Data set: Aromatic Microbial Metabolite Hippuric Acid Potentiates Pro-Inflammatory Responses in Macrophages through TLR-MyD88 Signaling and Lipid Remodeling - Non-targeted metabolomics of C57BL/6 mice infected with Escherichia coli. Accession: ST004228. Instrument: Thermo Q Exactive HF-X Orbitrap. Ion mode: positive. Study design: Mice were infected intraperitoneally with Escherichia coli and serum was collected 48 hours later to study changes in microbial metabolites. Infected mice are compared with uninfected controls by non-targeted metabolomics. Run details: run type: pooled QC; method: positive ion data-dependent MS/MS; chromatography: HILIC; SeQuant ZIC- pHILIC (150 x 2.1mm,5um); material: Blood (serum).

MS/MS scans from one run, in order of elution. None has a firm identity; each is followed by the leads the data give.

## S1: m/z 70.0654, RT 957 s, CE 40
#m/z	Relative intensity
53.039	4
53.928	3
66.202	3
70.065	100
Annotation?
The ion is C4H8N+. May be an in-source fragment.

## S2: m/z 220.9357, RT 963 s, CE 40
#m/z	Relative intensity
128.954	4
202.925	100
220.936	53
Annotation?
Reads as inorganic or metal-containing ion.

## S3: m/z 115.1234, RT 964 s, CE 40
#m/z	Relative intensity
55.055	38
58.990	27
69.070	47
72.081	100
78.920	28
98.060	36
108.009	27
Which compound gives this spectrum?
Likely formula C6H14N2 ([M+H]+, ion C6H15N2+). The spectrum may be mixed.
Peaks:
72.081 C4H10N+ (C2H5N lost)
69.070 C5H9+ (CH6N2 lost)
55.055 C4H7+ (C2H8N2 lost)

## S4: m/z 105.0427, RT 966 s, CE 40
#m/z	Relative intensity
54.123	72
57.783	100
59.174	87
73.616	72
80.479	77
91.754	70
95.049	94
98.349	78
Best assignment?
Ion formula probably C4H6N2Na+. Another ion of the same compound would help confirm this. Much of the strong signal is not assigned to this ion.

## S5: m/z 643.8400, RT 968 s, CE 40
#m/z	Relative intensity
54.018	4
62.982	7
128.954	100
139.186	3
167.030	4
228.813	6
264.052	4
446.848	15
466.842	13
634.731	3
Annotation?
Reads as inorganic or metal-containing ion.

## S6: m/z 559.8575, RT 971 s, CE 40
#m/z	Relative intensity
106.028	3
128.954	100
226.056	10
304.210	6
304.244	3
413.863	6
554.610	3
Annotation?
Reads as inorganic or metal-containing ion.

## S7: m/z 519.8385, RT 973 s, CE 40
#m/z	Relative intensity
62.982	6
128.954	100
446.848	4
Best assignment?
Reads as inorganic or metal-containing ion.

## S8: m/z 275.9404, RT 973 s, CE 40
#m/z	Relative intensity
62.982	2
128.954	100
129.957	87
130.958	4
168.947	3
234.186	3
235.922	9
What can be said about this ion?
Reads as inorganic or metal-containing ion. The spectrum may be mixed.

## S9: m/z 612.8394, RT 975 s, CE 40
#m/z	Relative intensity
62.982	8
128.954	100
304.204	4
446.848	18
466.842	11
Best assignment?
Reads as inorganic or metal-containing ion.

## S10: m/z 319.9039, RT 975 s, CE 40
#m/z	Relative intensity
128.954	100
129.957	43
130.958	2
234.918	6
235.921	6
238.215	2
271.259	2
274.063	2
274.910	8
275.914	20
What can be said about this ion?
Reads as inorganic or metal-containing ion.

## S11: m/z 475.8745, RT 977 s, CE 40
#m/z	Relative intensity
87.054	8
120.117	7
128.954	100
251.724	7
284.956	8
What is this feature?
Reads as inorganic or metal-containing ion.

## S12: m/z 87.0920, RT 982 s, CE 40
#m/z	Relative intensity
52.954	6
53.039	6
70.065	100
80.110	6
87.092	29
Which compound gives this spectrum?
Likely formula C4H10N2 ([M+H]+, ion C4H11N2+).
Chance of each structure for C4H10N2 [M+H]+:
26% 2-methylcyclopropane-1,1-diamine, CC1CC1(N)N
5% 3-iminobutan-2-amine, CC(=N)C(C)N
5% but-3-ene-1,1-diamine, C=CCC(N)N
4% 2-methylpropanimidamide, CC(C)C(=N)N
3% cyclopropylmethanediamine, NC(N)C1CC1
57% none of these
Peaks:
87.092 C4H11N2+ (precursor)
70.065 C4H8N+ (NH3 lost)

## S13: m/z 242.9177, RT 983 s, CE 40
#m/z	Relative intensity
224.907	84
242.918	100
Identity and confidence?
Reads as inorganic or metal-containing ion.

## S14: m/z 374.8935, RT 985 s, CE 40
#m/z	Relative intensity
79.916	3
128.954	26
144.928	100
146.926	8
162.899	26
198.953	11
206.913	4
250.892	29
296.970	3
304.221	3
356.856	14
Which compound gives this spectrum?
Reads as inorganic or metal-containing ion.

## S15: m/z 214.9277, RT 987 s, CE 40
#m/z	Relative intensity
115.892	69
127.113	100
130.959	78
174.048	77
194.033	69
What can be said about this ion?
The ion is CH6KO6P2+. Another ion of the same compound would help confirm this.
